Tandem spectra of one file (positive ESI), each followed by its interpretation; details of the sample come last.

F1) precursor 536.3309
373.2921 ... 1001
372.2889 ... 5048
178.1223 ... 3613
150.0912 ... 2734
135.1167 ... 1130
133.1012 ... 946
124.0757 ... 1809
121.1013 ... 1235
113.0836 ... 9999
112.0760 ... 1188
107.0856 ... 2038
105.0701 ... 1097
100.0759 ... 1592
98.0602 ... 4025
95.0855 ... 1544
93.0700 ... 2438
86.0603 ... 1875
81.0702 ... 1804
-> By mass alone: 150.0912 C9H12NO+, 124.0757 C7H10NO+, 112.0760 C6H10NO+, 107.0856 C8H11+, 105.0701 C8H9+, 100.0759 C5H10NO+, 98.0602 C5H8NO+, 95.0855 C7H11+, 93.0700 C7H9+, 86.0603 C4H8NO+, 81.0702 C6H9+. RT 6.4 min.

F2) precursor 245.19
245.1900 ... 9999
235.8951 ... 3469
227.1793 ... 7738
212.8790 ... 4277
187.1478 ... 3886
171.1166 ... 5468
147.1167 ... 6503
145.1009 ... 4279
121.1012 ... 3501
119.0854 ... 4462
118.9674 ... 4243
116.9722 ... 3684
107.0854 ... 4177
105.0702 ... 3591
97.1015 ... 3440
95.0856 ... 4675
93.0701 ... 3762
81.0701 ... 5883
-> By mass alone: 171.1166 C13H15+, 147.1167 C11H15+, 145.1009 C11H13+, 119.0854 C9H11+, 107.0854 C8H11+, 105.0702 C8H9+, 97.1015 C7H13+, 95.0856 C7H11+, 93.0701 C7H9+, 81.0701 C6H9+. RT 6.5 min.

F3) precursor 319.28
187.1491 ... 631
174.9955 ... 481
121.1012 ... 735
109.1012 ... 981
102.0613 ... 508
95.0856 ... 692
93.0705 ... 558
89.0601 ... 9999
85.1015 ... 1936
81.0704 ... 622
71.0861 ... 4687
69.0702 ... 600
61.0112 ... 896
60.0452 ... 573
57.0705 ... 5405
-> By mass alone: 109.1012 C8H13+, 95.0856 C7H11+, 89.0601 C4H9O2+, 85.1015 C6H13+, 81.0704 C6H9+, 69.0702 C5H9+. Often a marker: 89.0601 (polyethylene glycol unit); isomers are possible. RT 6.5 min.

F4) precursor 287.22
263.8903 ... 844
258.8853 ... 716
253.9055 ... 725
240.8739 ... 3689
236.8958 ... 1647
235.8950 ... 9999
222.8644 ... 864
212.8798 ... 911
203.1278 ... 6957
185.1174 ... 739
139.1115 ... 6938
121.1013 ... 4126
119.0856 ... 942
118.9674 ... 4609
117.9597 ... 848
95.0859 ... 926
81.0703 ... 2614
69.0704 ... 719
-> By mass alone: 139.1115 C9H15O+, 81.0703 C6H9+, 69.0704 C5H9+. RT 6.5 min.

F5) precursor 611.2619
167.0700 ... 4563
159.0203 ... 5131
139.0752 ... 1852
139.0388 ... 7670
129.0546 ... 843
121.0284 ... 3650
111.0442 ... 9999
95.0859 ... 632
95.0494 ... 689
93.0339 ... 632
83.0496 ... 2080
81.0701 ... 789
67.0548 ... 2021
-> By mass alone: 139.0388 C7H7O3+, 129.0546 C6H9O3+, 111.0442 C6H7O2+, 95.0859 C7H11+, 95.0494 C6H7O+, 93.0339 C6H5O+, 83.0496 C5H7O+, 81.0701 C6H9+. RT 6.5 min.

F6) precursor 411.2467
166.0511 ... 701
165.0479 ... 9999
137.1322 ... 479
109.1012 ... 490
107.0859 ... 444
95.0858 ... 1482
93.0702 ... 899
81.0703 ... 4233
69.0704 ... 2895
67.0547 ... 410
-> By mass alone: 95.0858 C7H11+, 93.0702 C7H9+, 81.0703 C6H9+, 69.0704 C5H9+. RT 6.5 min.

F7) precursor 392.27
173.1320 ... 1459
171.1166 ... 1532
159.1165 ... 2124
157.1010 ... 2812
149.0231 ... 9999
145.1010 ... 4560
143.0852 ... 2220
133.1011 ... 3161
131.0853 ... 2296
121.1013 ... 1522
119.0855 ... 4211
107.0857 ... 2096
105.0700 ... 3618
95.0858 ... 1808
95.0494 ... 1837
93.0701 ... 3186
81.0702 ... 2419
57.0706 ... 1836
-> By mass alone: 171.1166 C13H15+, 157.1010 C12H13+, 149.0231 C8H5O3+, 145.1010 C11H13+, 143.0852 C11H11+, 131.0853 C10H11+, 119.0855 C9H11+, 107.0857 C8H11+, 105.0700 C8H9+, 95.0858 C7H11+, 95.0494 C6H7O+, 93.0701 C7H9+, 81.0702 C6H9+. Often a marker: 149.0231 (phthalate); isomers are possible. RT 6.6 min.

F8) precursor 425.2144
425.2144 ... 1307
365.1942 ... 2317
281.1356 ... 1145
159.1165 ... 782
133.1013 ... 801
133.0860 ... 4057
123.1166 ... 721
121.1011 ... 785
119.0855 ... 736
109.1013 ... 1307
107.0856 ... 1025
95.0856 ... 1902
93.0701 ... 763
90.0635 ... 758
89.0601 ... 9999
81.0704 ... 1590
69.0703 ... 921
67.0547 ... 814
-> By mass alone: 123.1166 C9H15+, 119.0855 C9H11+, 109.1013 C8H13+, 107.0856 C8H11+, 95.0856 C7H11+, 93.0701 C7H9+, 89.0601 C4H9O2+, 81.0704 C6H9+, 69.0703 C5H9+, 67.0547 C5H7+. Often a marker: 89.0601 (polyethylene glycol unit); isomers are possible. RT 6.6 min.

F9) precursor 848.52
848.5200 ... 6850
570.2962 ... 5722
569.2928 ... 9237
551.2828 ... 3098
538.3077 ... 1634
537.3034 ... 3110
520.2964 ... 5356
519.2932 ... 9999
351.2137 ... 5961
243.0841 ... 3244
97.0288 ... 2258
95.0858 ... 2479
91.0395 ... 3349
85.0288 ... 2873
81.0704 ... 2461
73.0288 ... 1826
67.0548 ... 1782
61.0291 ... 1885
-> Ion C45H76NaO13+, likely [M+Na]+ of C45H76O13; structure open. What was isolated is the M+1 isotope of that ion. Confidence 0.72. RT 6.7 min.

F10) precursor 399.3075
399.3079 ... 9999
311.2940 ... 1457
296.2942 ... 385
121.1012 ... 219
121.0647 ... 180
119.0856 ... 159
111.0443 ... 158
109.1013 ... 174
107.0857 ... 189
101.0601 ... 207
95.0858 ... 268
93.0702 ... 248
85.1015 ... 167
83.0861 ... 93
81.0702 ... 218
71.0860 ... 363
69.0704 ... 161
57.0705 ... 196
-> By mass alone: 121.0647 C8H9O+, 119.0856 C9H11+, 111.0443 C6H7O2+, 109.1013 C8H13+, 107.0857 C8H11+, 101.0601 C5H9O2+, 95.0858 C7H11+, 93.0702 C7H9+, 85.1015 C6H13+, 81.0702 C6H9+, 71.0860 C5H11+, 69.0704 C5H9+. RT 6.7 min.

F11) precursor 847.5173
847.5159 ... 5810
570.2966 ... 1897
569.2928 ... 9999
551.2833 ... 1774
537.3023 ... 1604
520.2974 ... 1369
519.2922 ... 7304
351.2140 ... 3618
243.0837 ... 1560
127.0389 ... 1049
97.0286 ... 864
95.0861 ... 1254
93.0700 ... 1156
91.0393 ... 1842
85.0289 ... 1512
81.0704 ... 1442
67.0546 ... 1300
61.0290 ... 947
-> By mass alone: 127.0389 C6H7O3+, 97.0286 C5H5O2+, 95.0861 C7H11+, 93.0700 C7H9+, 91.0393 C3H7O3+, 85.0289 C4H5O2+, 81.0704 C6H9+, 67.0546 C5H7+. RT 6.7 min.

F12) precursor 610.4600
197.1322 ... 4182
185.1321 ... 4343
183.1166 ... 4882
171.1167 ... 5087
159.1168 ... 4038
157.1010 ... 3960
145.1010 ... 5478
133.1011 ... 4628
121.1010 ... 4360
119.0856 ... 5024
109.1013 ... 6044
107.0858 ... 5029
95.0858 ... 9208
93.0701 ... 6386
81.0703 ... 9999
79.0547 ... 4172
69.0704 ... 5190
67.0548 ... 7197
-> By mass alone: 171.1167 C13H15+, 159.1168 C12H15+, 157.1010 C12H13+, 145.1010 C11H13+, 119.0856 C9H11+, 109.1013 C8H13+, 107.0858 C8H11+, 95.0858 C7H11+, 93.0701 C7H9+, 81.0703 C6H9+, 79.0547 C6H7+. RT 6.7 min.

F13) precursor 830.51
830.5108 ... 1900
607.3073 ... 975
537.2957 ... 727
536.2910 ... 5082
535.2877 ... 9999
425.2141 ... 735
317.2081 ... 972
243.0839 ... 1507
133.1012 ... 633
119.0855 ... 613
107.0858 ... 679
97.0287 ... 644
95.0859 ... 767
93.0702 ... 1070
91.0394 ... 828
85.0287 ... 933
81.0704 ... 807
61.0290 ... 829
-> By mass alone: 119.0855 C9H11+, 107.0858 C8H11+, 97.0287 C5H5O2+, 95.0859 C7H11+, 93.0702 C7H9+, 91.0394 C3H7O3+, 85.0287 C4H5O2+, 81.0704 C6H9+. RT 6.7 min.

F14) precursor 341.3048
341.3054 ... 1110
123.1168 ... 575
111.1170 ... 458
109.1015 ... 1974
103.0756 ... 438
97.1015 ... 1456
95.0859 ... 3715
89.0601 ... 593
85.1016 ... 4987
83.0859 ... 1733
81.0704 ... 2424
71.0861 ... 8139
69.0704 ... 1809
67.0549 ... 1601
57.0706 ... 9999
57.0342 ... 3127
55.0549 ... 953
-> By mass alone: 123.1168 C9H15+, 109.1015 C8H13+, 97.1015 C7H13+, 95.0859 C7H11+, 89.0601 C4H9O2+, 85.1016 C6H13+, 83.0859 C6H11+, 81.0704 C6H9+. RT 6.7 min.

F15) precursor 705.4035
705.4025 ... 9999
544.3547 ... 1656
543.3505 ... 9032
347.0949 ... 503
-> No confident match or formula. RT 6.7 min.

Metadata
Source: Euphorbiaceae
MS platform: Q-Exactive Plus
Preparation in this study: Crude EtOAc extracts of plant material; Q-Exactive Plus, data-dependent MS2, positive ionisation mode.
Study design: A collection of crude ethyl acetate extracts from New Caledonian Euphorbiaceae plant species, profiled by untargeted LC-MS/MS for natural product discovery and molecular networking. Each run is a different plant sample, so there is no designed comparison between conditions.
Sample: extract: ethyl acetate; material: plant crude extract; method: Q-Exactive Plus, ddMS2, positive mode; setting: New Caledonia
Dataset: New Caledonian Euphorbiaceae part1
Keywords: euphorbiaceae, new-caledonia
